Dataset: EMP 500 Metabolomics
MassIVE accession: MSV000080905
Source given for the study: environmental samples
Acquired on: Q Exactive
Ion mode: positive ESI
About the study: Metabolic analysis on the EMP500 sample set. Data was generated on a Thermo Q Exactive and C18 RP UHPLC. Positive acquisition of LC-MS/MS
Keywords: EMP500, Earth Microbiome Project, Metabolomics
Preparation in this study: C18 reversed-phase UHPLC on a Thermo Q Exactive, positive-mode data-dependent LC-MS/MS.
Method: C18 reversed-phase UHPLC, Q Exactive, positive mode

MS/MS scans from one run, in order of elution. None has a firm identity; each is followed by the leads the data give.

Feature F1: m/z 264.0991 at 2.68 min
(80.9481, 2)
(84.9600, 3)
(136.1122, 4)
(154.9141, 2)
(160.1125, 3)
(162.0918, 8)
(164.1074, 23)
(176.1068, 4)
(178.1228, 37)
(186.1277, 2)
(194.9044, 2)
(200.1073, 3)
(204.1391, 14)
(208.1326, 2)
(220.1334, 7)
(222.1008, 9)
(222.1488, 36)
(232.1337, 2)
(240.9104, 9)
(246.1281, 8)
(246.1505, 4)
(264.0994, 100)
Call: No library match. No formula scored well. Low-mass fragments fit 160.1125 C11H14N+, 136.1122 C9H14N+.

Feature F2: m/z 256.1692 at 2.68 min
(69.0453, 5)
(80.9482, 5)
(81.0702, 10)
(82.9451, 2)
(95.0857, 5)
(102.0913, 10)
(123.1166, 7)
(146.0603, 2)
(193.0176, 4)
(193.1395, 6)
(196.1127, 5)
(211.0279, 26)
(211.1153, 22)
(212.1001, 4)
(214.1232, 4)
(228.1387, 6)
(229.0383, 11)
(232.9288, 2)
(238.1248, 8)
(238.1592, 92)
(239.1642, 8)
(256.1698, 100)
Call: Ion formula probably C17H22NO+.
Fragment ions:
  m/z 81.0702 C6H9+
  m/z 95.0857 C7H11+
  m/z 102.0913 C5H12NO+
  m/z 123.1166 C9H15+
  m/z 196.1127 C14H14N+
  m/z 214.1232 C14H16NO+
  m/z 228.1387 C15H18NO+
  m/z 238.1592 C17H20N+
  m/z 256.1698 C17H22NO+ (precursor)

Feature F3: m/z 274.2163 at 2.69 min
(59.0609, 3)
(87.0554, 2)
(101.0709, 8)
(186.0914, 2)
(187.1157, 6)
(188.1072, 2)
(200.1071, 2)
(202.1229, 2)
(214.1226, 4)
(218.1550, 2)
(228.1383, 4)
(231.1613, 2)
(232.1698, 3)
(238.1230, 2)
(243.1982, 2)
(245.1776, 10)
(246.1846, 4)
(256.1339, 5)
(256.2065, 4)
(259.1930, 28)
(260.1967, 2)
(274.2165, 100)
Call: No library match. No formula scored well. Mass differences fit H2O to 256.2065, C2H4 to 246.1846, C3H6 to 232.1698. Low-mass fragments fit 59.0609 C2H7N2+.

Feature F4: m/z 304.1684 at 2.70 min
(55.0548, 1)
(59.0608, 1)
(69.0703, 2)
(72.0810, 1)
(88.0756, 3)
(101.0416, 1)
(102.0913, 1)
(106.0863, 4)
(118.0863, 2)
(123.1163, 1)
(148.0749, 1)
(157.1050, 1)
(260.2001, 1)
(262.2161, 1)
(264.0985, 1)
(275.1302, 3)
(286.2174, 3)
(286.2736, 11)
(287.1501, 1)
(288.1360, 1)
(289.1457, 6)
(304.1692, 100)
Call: Ion formula probably C21H22NO+. A better scan would help confirm this.

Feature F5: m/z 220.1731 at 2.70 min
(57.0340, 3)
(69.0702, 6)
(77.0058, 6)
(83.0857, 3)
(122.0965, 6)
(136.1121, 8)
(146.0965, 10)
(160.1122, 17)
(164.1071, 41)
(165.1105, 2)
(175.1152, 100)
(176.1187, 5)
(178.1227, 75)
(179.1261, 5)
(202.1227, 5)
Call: Ion formula probably C11H26NOS+. Another ion of the same compound would help confirm this. Much of the strong signal is not assigned to this ion.

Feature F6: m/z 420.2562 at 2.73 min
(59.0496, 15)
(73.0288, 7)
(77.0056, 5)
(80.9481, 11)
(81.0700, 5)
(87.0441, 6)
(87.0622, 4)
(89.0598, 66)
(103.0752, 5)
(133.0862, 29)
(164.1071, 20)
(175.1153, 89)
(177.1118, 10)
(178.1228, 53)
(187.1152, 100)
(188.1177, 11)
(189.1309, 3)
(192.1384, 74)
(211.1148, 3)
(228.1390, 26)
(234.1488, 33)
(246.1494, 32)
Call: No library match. No formula scored well. Low-mass fragments fit 89.0598 C4H9O2+, 87.0441 C4H7O2+, 73.0288 C3H5O2+, 59.0496 C3H7O+. Possible markers: 89.0598 (polyethylene glycol unit).

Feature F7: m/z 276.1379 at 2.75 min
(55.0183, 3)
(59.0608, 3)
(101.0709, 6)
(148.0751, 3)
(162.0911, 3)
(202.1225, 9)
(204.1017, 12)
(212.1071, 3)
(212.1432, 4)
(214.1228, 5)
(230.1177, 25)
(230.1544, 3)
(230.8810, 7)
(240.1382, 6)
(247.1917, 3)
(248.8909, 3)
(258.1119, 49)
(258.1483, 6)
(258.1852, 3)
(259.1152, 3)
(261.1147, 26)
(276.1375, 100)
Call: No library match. No formula scored well. Low-mass fragments fit 101.0709 C4H9N2O+, 59.0608 C2H7N2+, 55.0183 C3H3O+.

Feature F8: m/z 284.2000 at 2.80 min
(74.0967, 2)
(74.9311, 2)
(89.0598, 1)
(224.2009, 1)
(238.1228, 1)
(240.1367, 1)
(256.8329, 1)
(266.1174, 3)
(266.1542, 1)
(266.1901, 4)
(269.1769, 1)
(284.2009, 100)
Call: Ion formula probably C19H26NO+. A better scan would help confirm this.

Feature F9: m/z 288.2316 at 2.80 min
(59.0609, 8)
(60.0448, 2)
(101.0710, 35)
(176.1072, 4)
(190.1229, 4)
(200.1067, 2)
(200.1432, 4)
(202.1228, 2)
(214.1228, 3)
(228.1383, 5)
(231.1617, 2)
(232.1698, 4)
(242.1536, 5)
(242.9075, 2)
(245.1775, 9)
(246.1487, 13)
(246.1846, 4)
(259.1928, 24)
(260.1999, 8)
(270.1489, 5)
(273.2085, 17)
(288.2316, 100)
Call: C19H30NO+; most likely C19H29NO as [M+H]+. No structure assigned.
Fragment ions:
  m/z 60.0448 C2H6NO+
  m/z 176.1072 C11H14NO+
  m/z 190.1229 C12H16NO+
  m/z 200.1432 C14H18N+
  m/z 202.1228 C13H16NO+
  m/z 232.1698 C15H22NO+
  m/z 245.1775 C16H23NO+•
  m/z 246.1846 C16H24NO+
  m/z 259.1928 C17H25NO+•
  m/z 260.1999 C17H26NO+
  m/z 273.2085 C18H27NO+•
  m/z 288.2316 C19H30NO+ (precursor)

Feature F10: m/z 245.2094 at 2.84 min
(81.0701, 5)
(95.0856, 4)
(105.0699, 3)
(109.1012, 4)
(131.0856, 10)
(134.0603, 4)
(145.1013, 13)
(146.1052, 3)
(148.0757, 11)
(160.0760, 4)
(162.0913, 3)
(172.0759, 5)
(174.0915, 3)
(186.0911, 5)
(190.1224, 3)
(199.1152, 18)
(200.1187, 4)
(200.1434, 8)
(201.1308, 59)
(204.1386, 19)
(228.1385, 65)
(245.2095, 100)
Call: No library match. No formula scored well.

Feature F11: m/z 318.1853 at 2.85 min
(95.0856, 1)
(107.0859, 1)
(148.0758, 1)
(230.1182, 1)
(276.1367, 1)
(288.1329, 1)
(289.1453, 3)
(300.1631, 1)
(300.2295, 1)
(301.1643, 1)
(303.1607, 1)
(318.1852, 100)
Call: Ion formula probably C22H24NO+.
Candidates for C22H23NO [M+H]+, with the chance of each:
  10% CC=Cc1c(C)n(C)c2cc3c(cc12)Oc1ccccc1C3CC
  5% 3-methyl-1-(3-methylphenyl)-2-phenyl-6-propylpyridin-4-one, CCCc1cc(=O)c(C)c(-c2ccccc2)n1-c1cccc(C)c1
  4% 3-methyl-1-(4-methylphenyl)-2-phenyl-6-propylpyridin-4-one, CCCc1cc(=O)c(C)c(-c2ccccc2)n1-c1ccc(C)cc1
  81% none of these
Fragment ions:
  m/z 95.0856 C7H11+
  m/z 107.0859 C8H11+
  m/z 148.0758 C9H10NO+
  m/z 276.1367 C19H18NO+
  m/z 289.1453 C20H19NO+•
  m/z 303.1607 C21H21NO+•
  m/z 318.1852 C22H24NO+ (precursor)

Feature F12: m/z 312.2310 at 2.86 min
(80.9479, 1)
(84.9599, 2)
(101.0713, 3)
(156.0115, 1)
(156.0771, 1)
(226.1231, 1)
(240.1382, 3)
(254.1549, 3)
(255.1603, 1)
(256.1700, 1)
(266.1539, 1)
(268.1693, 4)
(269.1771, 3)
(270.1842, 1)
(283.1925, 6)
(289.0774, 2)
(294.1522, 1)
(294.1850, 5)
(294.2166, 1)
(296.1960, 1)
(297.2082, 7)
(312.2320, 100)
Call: Ion formula probably C21H30NO+.
Candidates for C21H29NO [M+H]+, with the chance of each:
  15% CCc1nc(C(C)C)ccc1-c1cc(C(C)(C)C)ccc1OC
  5% 5-(3,4-diethyl-5-propylphenyl)-1,3,4-trimethylpyridin-2-one, CCCc1cc(-c2cn(C)c(=O)c(C)c2C)cc(CC)c1CC
  80% none of these
Fragment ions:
  m/z 226.1231 C15H16NO+
  m/z 240.1382 C16H18NO+
  m/z 254.1549 C17H20NO+
  m/z 256.1700 C17H22NO+
  m/z 268.1693 C18H22NO+
  m/z 269.1771 C18H23NO+•
  m/z 270.1842 C18H24NO+
  m/z 283.1925 C19H25NO+•
  m/z 297.2082 C20H27NO+•
  m/z 312.2320 C21H30NO+ (precursor)

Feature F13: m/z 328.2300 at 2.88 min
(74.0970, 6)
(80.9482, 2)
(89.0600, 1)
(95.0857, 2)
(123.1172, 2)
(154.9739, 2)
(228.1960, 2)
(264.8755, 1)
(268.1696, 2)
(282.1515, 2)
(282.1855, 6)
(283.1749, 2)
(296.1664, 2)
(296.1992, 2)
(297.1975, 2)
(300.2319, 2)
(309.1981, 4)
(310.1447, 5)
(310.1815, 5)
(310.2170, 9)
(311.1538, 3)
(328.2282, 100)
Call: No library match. No formula scored well. Low-mass fragments fit 123.1172 C9H15+, 95.0857 C7H11+, 89.0600 C4H9O2+, 74.0970 C4H12N+. Possible markers: 89.0600 (polyethylene glycol unit).

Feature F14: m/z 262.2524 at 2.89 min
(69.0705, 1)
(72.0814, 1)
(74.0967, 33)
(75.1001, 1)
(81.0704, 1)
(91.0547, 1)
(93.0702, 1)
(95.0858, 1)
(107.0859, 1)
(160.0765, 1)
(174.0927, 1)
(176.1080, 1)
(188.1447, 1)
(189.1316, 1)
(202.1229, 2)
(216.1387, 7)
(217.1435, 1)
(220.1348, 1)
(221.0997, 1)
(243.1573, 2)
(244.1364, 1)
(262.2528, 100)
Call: Ion formula probably C18H32N+.
Fragment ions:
  m/z 74.0967 C4H12N+
  m/z 262.2528 C18H32N+ (precursor)

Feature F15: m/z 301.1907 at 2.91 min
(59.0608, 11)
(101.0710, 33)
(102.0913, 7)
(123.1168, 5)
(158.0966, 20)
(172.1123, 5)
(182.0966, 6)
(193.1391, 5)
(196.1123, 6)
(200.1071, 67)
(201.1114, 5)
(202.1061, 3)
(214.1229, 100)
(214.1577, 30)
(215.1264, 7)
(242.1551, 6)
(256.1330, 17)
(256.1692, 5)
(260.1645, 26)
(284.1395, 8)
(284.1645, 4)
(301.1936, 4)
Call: Ion formula probably C18H25N2O2+.
Fragment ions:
  m/z 59.0608 C2H7N2+
  m/z 101.0710 C4H9N2O+
  m/z 102.0913 C5H12NO+
  m/z 123.1168 C9H15+
  m/z 158.0966 C11H12N+
  m/z 172.1123 C12H14N+
  m/z 182.0966 C13H12N+
  m/z 196.1123 C14H14N+
  m/z 200.1071 C13H14NO+
  m/z 214.1229 C14H16NO+
  m/z 214.1577 C15H20N+
  m/z 242.1551 C16H20NO+
  m/z 256.1330 C16H18NO2+
  m/z 256.1692 C17H22NO+
  m/z 260.1645 C16H22NO2+
  m/z 284.1645 C18H22NO2+
  m/z 301.1936 C18H25N2O2+ (precursor)
